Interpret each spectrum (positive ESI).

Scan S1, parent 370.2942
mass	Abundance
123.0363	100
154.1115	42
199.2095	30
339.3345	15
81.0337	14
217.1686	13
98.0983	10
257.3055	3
Best ion formula, uncertain: C21H40NO4+. Some main peaks are unassigned, so the spectrum may be mixed. RT 555 s.

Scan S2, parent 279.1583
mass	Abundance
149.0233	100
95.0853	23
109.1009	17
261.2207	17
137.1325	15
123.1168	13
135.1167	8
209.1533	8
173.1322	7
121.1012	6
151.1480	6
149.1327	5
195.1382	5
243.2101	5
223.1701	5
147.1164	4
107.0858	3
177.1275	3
Likely formula C16H22O4 ([M+H]+, ion C16H23O4+). Likely class: Benzene and substituted derivatives. (p = 0.99). RT 555 s.
Candidates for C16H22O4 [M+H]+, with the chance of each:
- Dibutyl phthalate, CCCCOC(=O)c1ccccc1C(=O)OCCCC, p=0.30
- Diisobutyl phthalate, CC(C)COC(=O)c1ccccc1C(=O)OCC(C)C, p=0.10
- MEHP, CCCCC(CC)COC(=O)c1ccccc1C(=O)O, p=0.04
- none of these, p=0.56
Assigned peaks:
- 223.1701 C14H23O2+ loss of C2O2
- 209.1533 C13H21O2+ loss of C3H2O2
- 195.1382 C12H19O2+ loss of C4H4O2
- 173.1322 C13H17+
- 151.1480 C11H19+
- 149.1327 C11H17+
- 149.0233 C8H5O3+
- 137.1325 C10H17+
- 135.1167 C10H15+
- 123.1168 C9H15+
- 121.1012 C9H13+
- 109.1009 C8H13+
- 95.0853 C7H11+

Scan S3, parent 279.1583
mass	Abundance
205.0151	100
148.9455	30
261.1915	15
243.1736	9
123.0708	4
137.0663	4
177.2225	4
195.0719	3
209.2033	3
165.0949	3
The ion is C16H23O4+. A better scan would help confirm this. Some main peaks are unassigned, so the spectrum may be mixed. RT 555 s.

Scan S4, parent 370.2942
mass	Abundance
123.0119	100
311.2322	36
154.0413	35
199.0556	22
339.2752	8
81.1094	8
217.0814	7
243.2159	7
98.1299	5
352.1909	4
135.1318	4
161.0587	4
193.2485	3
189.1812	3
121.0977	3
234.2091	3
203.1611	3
Best ion formula, uncertain: C21H40NO4+. A better scan would help confirm this. RT 564 s.

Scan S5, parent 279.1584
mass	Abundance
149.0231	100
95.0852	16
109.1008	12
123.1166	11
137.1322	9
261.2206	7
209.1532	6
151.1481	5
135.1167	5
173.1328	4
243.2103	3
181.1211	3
Likely formula C16H22O4 ([M+H]+, ion C16H23O4+). (p = 0.94). RT 564 s.
Candidates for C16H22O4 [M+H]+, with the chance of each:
- Dibutyl phthalate, CCCCOC(=O)c1ccccc1C(=O)OCCCC, p=0.30
- Diisobutyl phthalate, CC(C)COC(=O)c1ccccc1C(=O)OCC(C)C, p=0.07
- MEHP, CCCCC(CC)COC(=O)c1ccccc1C(=O)O, p=0.05
- none of these, p=0.58
Assigned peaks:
- 209.1532 C13H21O2+ loss of C3H2O2
- 173.1328 C13H17+
- 151.1481 C11H19+
- 149.0231 C8H5O3+
- 137.1322 C10H17+
- 135.1167 C10H15+
- 123.1166 C9H15+
- 109.1008 C8H13+
- 95.0852 C7H11+

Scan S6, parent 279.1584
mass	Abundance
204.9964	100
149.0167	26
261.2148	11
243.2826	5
The ion is C16H23O4+. A better scan would help confirm this. Some main peaks are unassigned, so the spectrum may be mixed. RT 565 s.

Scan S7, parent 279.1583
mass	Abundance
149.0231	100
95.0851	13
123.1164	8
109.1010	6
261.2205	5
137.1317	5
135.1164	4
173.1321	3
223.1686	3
Likely formula C16H22O4 ([M+H]+, ion C16H23O4+). Likely class: Benzene and substituted derivatives. (p = 0.96). RT 575 s.
Candidates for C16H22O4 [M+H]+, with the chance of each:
- Dibutyl phthalate, CCCCOC(=O)c1ccccc1C(=O)OCCCC, p=0.30
- Diisobutyl phthalate, CC(C)COC(=O)c1ccccc1C(=O)OCC(C)C, p=0.07
- MEHP, CCCCC(CC)COC(=O)c1ccccc1C(=O)O, p=0.05
- none of these, p=0.58
Assigned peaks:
- 149.0231 C8H5O3+
- 137.1317 C10H17+
- 135.1164 C10H15+
- 123.1164 C9H15+
- 109.1010 C8H13+
- 95.0851 C7H11+

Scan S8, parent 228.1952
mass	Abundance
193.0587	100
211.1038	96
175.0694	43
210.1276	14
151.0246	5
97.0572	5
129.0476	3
Best ion formula, uncertain: C13H26NO2+. A better scan would help confirm this. Some main peaks are unassigned, so the spectrum may be mixed. RT 581 s.

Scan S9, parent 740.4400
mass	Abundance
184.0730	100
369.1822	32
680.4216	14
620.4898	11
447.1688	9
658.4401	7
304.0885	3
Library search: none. Ranked ion formulas (unconfirmed): C39H68NO8P2+ 0.11. Losses from the precursor: C2H4O2 to 680.4216. RT 581 s.

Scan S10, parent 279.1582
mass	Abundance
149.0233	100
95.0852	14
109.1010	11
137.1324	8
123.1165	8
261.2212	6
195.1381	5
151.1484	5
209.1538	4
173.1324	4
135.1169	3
Likely formula C16H22O4 ([M+H]+, ion C16H23O4+). Likely class: Benzene and substituted derivatives. (p = 0.99). RT 584 s.
Candidates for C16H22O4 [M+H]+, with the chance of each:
- Dibutyl phthalate, CCCCOC(=O)c1ccccc1C(=O)OCCCC, p=0.30
- Diisobutyl phthalate, CC(C)COC(=O)c1ccccc1C(=O)OCC(C)C, p=0.10
- MEHP, CCCCC(CC)COC(=O)c1ccccc1C(=O)O, p=0.04
- none of these, p=0.56
Assigned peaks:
- 195.1381 C12H19O2+ loss of C4H4O2
- 151.1484 C11H19+
- 149.0233 C8H5O3+
- 137.1324 C10H17+
- 123.1165 C9H15+
- 109.1010 C8H13+
- 95.0852 C7H11+

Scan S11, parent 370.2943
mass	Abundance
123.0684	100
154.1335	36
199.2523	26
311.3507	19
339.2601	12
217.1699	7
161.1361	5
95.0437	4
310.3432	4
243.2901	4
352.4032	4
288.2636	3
Best ion formula, uncertain: C21H40NO4+. A better scan would help confirm this. (p = 0.74). RT 593 s.
Assigned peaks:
- 123.0684 C7H9NO+•

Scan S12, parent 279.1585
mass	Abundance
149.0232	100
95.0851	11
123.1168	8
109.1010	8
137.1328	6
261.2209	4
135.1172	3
[M+H]+ of C16H22O4; a weak lead is Dibutyl phthalate, CCCCOC(=O)c1ccccc1C(=O)OCCCC or something close to it. Likely class: Benzene and substituted derivatives. (p = 0.50). RT 593 s.
Candidates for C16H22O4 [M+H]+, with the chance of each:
- Dibutyl phthalate, CCCCOC(=O)c1ccccc1C(=O)OCCCC, p=0.50
- Diisobutyl phthalate, CC(C)COC(=O)c1ccccc1C(=O)OCC(C)C, p=0.07
- MEHP, CCCCC(CC)COC(=O)c1ccccc1C(=O)O, p=0.05
- none of these, p=0.38
Assigned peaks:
- 149.0232 C8H5O3+
- 137.1328 C10H17+
- 123.1168 C9H15+
- 109.1010 C8H13+
- 95.0851 C7H11+

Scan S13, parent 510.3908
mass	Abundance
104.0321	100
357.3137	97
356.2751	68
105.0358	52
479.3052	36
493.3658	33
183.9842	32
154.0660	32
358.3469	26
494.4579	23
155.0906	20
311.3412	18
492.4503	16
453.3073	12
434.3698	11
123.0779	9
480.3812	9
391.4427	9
The ion is C26H57NO6P+. A better scan would help confirm this. RT 594 s.

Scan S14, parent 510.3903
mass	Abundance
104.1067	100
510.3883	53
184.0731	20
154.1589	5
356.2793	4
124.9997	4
Likely the lipid LPC O-18:0 (C26H56NO6P, [M+H]+). (p = 0.74). RT 598 s.
Assigned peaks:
- 510.3883 C26H57NO6P+ (precursor)
- 184.0731 C5H15NO4P+
- 154.1589 C10H20N+
- 104.1067 C5H14NO+

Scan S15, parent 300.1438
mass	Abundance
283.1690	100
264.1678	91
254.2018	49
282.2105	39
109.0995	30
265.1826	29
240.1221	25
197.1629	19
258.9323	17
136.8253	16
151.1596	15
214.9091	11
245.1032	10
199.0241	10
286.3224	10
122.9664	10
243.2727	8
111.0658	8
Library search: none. No formula scored well. Losses from the precursor: HCl to 264.1678. By mass alone: 111.0658 C4H7N4+. RT 604 s.

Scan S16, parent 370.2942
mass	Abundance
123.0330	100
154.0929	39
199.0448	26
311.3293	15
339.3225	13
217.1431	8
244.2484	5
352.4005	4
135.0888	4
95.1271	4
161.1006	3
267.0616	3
Best ion formula, uncertain: C21H40NO4+. A better scan would help confirm this. Some main peaks are unassigned, so the spectrum may be mixed. RT 607 s.

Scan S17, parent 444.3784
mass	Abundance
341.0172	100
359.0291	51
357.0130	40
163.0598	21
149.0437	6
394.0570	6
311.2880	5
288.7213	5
Reads as siloxane background ion. (p = 0.95). RT 607 s.

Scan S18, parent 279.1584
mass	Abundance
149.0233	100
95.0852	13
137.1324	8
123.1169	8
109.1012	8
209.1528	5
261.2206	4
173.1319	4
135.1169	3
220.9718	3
Likely formula C16H22O4 ([M+H]+, ion C16H23O4+). Likely class: Benzene and substituted derivatives. (p = 0.96). RT 608 s.
Candidates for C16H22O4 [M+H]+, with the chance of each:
- Dibutyl phthalate, CCCCOC(=O)c1ccccc1C(=O)OCCCC, p=0.30
- Diisobutyl phthalate, CC(C)COC(=O)c1ccccc1C(=O)OCC(C)C, p=0.07
- MEHP, CCCCC(CC)COC(=O)c1ccccc1C(=O)O, p=0.05
- none of these, p=0.58
Assigned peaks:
- 209.1528 C13H21O2+ loss of C3H2O2
- 149.0233 C8H5O3+
- 137.1324 C10H17+
- 123.1169 C9H15+
- 109.1012 C8H13+
- 95.0852 C7H11+

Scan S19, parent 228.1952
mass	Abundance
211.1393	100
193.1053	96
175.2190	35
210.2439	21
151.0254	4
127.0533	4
Best ion formula, uncertain: C13H26NO2+. A better scan would help confirm this. Some main peaks are unassigned, so the spectrum may be mixed. RT 614 s.

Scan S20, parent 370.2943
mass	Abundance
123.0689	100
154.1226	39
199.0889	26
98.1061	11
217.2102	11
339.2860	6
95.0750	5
Best ion formula, uncertain: C21H40NO4+. A better scan would help confirm this. RT 616 s.

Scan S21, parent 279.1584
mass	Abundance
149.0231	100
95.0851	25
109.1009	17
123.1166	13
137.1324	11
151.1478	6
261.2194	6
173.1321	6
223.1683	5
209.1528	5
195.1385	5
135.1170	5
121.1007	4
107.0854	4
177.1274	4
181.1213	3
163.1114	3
Likely formula C16H22O4 ([M+H]+, ion C16H23O4+). (p = 0.99). RT 617 s.
Candidates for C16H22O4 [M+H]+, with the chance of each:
- Dibutyl phthalate, CCCCOC(=O)c1ccccc1C(=O)OCCCC, p=0.30
- Diisobutyl phthalate, CC(C)COC(=O)c1ccccc1C(=O)OCC(C)C, p=0.10
- MEHP, CCCCC(CC)COC(=O)c1ccccc1C(=O)O, p=0.04
- none of these, p=0.56
Assigned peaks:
- 223.1683 C14H23O2+ loss of C2O2
- 209.1528 C13H21O2+ loss of C3H2O2
- 195.1385 C12H19O2+ loss of C4H4O2
- 173.1321 C13H17+
- 151.1478 C11H19+
- 149.0231 C8H5O3+
- 137.1324 C10H17+
- 135.1170 C10H15+
- 123.1166 C9H15+
- 109.1009 C8H13+
- 95.0851 C7H11+

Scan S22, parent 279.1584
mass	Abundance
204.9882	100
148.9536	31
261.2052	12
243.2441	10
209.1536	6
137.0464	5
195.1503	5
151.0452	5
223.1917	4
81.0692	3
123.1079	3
The ion is C16H23O4+. A better scan would help confirm this. Some main peaks are unassigned, so the spectrum may be mixed. RT 617 s.

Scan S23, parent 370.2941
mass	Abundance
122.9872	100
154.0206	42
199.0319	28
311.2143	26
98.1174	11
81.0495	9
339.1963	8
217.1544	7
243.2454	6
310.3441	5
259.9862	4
Best ion formula, uncertain: C21H40NO4+. Some main peaks are unassigned, so the spectrum may be mixed. RT 626 s.

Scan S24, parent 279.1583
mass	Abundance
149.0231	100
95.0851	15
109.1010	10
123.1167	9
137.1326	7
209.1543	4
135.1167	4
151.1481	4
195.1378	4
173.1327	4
Likely formula C16H22O4 ([M+H]+, ion C16H23O4+). (p = 0.95). RT 626 s.
Candidates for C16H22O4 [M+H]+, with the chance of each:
- Dibutyl phthalate, CCCCOC(=O)c1ccccc1C(=O)OCCCC, p=0.30
- Diisobutyl phthalate, CC(C)COC(=O)c1ccccc1C(=O)OCC(C)C, p=0.07
- MEHP, CCCCC(CC)COC(=O)c1ccccc1C(=O)O, p=0.05
- none of these, p=0.58
Assigned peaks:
- 209.1543 C13H21O2+ loss of C3H2O2
- 151.1481 C11H19+
- 149.0231 C8H5O3+
- 137.1326 C10H17+
- 135.1167 C10H15+
- 123.1167 C9H15+
- 109.1010 C8H13+
- 95.0851 C7H11+

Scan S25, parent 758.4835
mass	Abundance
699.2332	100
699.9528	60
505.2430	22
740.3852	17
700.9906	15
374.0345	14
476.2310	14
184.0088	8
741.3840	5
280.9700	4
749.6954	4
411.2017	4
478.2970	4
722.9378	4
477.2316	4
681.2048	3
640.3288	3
Best ion formula, uncertain: C44H64N5O6+. Another ion of the same compound would help confirm this. RT 629 s.

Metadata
Species: Homo sapiens
Mass spectrometer: LTQ Velos ETD
Method: LC-MS/MS lipidomics positive mode
Clinical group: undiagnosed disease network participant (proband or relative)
Material: blood plasma
Dataset: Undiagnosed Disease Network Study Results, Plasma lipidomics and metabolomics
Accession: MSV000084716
